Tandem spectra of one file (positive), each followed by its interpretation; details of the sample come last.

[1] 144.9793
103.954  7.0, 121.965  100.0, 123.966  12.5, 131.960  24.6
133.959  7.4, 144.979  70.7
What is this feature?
Likely inorganic or metal-containing ion. A better scan would help confirm this. (p = 0.58). Retention 8.9 min.

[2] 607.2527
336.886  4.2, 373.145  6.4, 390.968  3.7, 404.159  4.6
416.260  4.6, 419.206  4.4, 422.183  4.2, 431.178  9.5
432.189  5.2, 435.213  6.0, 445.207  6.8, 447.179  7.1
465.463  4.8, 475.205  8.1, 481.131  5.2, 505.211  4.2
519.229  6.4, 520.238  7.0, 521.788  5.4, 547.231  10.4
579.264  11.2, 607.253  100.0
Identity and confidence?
Best ion formula, uncertain: C35H35N4O6+. A better scan would help confirm this. (p = 0.79). Retention 9.0 min.
Peaks: 404.159: C23H22N3O4+; 419.206: C24H27N4O3+; 432.189: C25H26N3O4+; 519.229: C33H31N2O4+; 547.231: C33H31N4O4+; 607.253: C35H35N4O6+ (precursor)

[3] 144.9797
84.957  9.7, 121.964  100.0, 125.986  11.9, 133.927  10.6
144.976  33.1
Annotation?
Likely inorganic or metal-containing ion. A better scan would help confirm this. (p = 0.66). Retention 9.0 min.

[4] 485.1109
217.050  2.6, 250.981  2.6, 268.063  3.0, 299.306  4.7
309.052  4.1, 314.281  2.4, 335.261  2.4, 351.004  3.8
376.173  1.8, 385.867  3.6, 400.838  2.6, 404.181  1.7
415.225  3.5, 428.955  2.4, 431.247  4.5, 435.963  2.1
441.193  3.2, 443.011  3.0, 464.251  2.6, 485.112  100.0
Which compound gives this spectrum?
Composition C23H21F3N2NaO3S+; not identified further. This ion alone may not settle the call. Retention 9.2 min.

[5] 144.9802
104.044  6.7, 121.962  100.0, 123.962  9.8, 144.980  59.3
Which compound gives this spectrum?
Likely inorganic or metal-containing ion. (p = 0.80). Retention 9.2 min.

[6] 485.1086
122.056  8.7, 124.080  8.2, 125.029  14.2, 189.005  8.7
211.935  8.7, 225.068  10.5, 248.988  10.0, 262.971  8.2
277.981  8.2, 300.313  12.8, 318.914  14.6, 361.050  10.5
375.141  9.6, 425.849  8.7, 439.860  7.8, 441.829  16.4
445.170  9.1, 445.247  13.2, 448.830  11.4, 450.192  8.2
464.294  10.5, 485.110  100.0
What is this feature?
Best ion formula, uncertain: C23H21F3N2NaO3S+. This ion alone may not settle the call. Retention 9.2 min.

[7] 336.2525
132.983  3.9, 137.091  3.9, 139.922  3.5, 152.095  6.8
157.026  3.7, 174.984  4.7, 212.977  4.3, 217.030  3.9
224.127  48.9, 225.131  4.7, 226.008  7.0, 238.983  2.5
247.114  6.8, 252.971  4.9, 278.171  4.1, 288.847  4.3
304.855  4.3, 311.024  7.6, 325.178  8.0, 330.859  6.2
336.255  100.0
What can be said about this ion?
Ion C20H34NO3+, likely [M+H]+ of C20H33NO3; structure open. A better scan would help confirm this. (p = 0.79). Retention 9.4 min.
Peaks: 224.127: C12H18NO3+; 336.255: C20H34NO3+ (precursor)

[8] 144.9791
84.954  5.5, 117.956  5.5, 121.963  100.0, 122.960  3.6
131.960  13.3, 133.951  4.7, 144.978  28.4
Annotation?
Likely inorganic or metal-containing ion. A better scan would help confirm this. (p = 0.70). Retention 9.4 min.

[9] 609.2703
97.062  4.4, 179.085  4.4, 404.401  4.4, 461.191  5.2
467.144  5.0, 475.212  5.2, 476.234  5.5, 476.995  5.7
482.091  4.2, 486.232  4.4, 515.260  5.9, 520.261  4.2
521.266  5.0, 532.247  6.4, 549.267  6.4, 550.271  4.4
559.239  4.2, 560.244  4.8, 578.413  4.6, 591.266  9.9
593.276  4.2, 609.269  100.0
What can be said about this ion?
Best ion formula, uncertain: C35H37N4O6+. A better scan would help confirm this. (p = 0.77). Retention 9.4 min.
Peaks: 179.085: C14H11+; 461.191: C28H29O6+; 467.144: C29H23O6+; 476.234: C31H30N3O2+; 520.261: C33H34N3O3+; 550.271: C34H36N3O4+; 609.269: C35H37N4O6+ (precursor)

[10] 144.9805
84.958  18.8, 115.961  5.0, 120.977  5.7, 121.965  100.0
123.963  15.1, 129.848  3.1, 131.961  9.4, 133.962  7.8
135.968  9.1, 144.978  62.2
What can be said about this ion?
Likely inorganic or metal-containing ion. (p = 0.80). Retention 9.4 min.

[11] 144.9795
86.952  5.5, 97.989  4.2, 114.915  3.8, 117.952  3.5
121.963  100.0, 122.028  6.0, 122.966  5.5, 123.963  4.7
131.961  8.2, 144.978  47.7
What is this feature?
Likely inorganic or metal-containing ion. (p = 0.80). Retention 9.5 min.

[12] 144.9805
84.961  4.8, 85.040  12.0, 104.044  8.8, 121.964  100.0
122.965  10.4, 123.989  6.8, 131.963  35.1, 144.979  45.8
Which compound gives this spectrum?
Best ion formula, uncertain: C2H7ClO3P+. A better scan would help confirm this. Some main peaks are unassigned, so the spectrum may be mixed. Retention 9.5 min.

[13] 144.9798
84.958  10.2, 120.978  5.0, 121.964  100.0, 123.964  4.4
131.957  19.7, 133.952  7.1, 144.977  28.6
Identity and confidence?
Likely inorganic or metal-containing ion. A better scan would help confirm this. (p = 0.59). Retention 9.5 min.

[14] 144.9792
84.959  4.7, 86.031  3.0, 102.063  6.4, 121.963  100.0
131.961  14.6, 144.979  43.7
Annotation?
Likely inorganic or metal-containing ion. A better scan would help confirm this. (p = 0.71). Retention 9.5 min.

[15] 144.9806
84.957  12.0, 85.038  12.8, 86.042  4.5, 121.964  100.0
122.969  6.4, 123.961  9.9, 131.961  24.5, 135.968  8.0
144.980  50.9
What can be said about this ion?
Likely inorganic or metal-containing ion. (p = 0.80). Retention 9.5 min.

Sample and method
Organism or sample type: Citrus sinensis
Mass spectrometer: maXis 4G
Extract: ethanol
Material: leaf
Strain: Valencia orange
Data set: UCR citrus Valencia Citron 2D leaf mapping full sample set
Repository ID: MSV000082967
